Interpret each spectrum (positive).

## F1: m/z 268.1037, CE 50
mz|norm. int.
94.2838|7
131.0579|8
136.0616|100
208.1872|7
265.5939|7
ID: Composition C10H14N5O4+; not identified further. Estimated probability 0.93. RT = 779 s.
Peaks:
- 136.0616 = C5H6N5+
Candidates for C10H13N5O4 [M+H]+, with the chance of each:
- 2-(hydroxymethyl)-5-(2-imino-1H-purin-9-yl)oxolane-3,4-diol, N=c1nc2c(c[nH]1)ncn2C1OC(CO)C(O)C1O, p=15%
- Adenosine, Nc1ncnc2c1ncn2C1OC(CO)C(O)C1O, p=6%
- Nc1nncc2c1ncn2C1OC(CO)C(O)C1O, p=3%
- not listed, p=76%

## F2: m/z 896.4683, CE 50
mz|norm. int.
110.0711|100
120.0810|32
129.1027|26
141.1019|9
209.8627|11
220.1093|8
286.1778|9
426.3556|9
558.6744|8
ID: By mass alone: 141.1019 C7H13N2O+, 120.0810 C8H10N+, 110.0711 C5H8N3+. Commonly read as 120.0810 (phenylalanine immonium), 110.0711 (histidine immonium), though other structures fit. The spectrum may be mixed. RT = 780 s

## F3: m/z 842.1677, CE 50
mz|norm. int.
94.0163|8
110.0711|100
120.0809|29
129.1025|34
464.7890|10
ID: By mass alone: 129.1025 C6H13N2O+, 120.0809 C8H10N+, 110.0711 C5H8N3+. Commonly read as 120.0809 (phenylalanine immonium), 110.0711 (histidine immonium), though other structures fit. The spectrum may be mixed. RT = 777 s

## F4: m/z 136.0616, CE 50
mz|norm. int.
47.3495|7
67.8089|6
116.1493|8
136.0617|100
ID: Composition C5H6N5+; not identified further. A better scan would help confirm this. RT = 779 s

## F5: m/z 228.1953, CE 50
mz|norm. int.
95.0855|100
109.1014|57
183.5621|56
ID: Composition C13H26NO2+; not identified further. Estimated probability 1.00. RT = 777 s.
Peaks:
- 95.0855 = C7H11+
- 109.1014 = C8H13+

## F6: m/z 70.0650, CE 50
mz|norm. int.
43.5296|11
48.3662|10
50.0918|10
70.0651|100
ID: Best ion formula, uncertain: C4H8N+. A better scan would help confirm this. RT = 779 s

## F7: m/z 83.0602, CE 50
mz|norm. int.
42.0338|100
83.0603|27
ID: Composition C4H7N2+; not identified further. A better scan would help confirm this. Estimated probability 0.98. RT = 778 s.
Peaks:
- 42.0338 = C2H4N+
- 83.0603 = C4H7N2+ precursor

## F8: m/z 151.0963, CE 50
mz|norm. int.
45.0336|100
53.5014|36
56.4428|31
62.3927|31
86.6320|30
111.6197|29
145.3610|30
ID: Composition C6H15O4+; not identified further. A better scan would help confirm this. Some main peaks are unassigned, so the spectrum may be mixed. RT = 780 s

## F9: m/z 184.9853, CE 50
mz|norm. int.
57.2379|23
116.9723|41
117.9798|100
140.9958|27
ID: Likely inorganic or metal-containing ion. A better scan would help confirm this. Estimated probability 0.78. RT = 778 s

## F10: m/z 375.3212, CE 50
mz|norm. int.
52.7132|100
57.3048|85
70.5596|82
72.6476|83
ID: Best ion formula, uncertain: C20H43N2O4+. A better scan would help confirm this. Some main peaks are unassigned, so the spectrum may be mixed. RT = 779 s

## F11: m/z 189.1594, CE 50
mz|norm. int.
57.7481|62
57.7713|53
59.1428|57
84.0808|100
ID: Best ion formula, uncertain: C9H21N2O2+. A better scan would help confirm this. Some main peaks are unassigned, so the spectrum may be mixed. RT = 780 s

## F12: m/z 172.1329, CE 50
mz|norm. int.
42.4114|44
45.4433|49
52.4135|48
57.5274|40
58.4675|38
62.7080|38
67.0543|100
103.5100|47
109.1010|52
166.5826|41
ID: Composition C9H18NO2+; not identified further. Some main peaks are unassigned, so the spectrum may be mixed. RT = 777 s

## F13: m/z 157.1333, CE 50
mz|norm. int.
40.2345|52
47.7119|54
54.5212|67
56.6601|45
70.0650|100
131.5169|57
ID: Composition C8H17N2O+; not identified further. A better scan would help confirm this. Some main peaks are unassigned, so the spectrum may be mixed. RT = 778 s

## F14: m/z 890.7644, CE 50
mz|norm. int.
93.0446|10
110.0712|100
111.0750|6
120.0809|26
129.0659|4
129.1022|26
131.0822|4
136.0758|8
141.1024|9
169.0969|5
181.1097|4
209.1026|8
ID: By mass alone: 141.1024 C7H13N2O+, 136.0758 C8H10NO+, 129.1022 C6H13N2O+, 120.0809 C8H10N+, 110.0712 C5H8N3+, 93.0446 C5H5N2+. Commonly read as 120.0809 (phenylalanine immonium), 110.0712 (histidine immonium), though other structures fit. The spectrum may be mixed. RT = 777 s

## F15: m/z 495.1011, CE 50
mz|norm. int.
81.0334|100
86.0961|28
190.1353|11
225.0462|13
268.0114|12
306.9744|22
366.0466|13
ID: C14H26N4NaO10P2+; most likely C14H26N4O10P2 as [M+Na]+. No structure assigned. Likely class: Organooxygen compounds. This ion alone may not settle the call. Estimated probability 0.73. RT = 779 s.
Peaks:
- 81.0334 = C5H5O+
- 86.0961 = C5H12N+
- 306.9744 = C7H10NaO8P2+

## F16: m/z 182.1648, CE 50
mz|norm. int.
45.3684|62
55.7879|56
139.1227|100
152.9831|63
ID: Composition C10H20N3+; not identified further. A better scan would help confirm this. Some main peaks are unassigned, so the spectrum may be mixed. RT = 777 s

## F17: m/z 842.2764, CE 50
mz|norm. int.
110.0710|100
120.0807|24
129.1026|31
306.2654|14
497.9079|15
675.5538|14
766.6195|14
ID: By mass alone: 120.0807 C8H10N+, 110.0710 C5H8N3+. Commonly read as 120.0807 (phenylalanine immonium), 110.0710 (histidine immonium), though other structures fit. RT = 780 s

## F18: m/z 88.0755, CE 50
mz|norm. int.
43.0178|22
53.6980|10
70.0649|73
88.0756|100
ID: C4H10NO+; most likely C4H9NO as [M+H]+. No structure assigned. Estimated probability 0.88. RT = 778 s.
Peaks:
- 43.0178 = C2H3O+
- 70.0649 = C4H8N+
- 88.0756 = C4H10NO+ precursor
Candidates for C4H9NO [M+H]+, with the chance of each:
- Dimethylacetamide, CC(=O)N(C)C, p=24%
- 3-aminobutan-2-one, CC(=O)C(C)N, p=7%
- pyrrolidin-3-ol, OC1CCNC1, p=4%
- 2-(1-Aziridinyl)ethanol, OCCN1CC1, p=3%
- not listed, p=62%

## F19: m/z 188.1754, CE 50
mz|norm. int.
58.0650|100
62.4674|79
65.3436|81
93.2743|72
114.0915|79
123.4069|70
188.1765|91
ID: C9H22N3O+; most likely C9H21N3O as [M+H]+. No structure assigned. Some main peaks are unassigned, so the spectrum may be mixed. RT = 777 s

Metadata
Acquired on: Thermo Orbitrap Exploris 240
Run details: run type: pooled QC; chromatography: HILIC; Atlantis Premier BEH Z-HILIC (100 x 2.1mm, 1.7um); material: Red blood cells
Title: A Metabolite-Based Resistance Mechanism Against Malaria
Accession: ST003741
